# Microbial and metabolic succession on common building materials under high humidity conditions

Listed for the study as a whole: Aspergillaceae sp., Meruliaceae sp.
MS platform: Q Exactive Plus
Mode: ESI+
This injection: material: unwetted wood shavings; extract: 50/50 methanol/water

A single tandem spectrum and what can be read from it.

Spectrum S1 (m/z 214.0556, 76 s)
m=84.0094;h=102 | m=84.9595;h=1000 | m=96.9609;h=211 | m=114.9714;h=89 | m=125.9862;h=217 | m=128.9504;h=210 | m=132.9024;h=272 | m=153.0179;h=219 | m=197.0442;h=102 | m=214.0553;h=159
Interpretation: No confident formula. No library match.
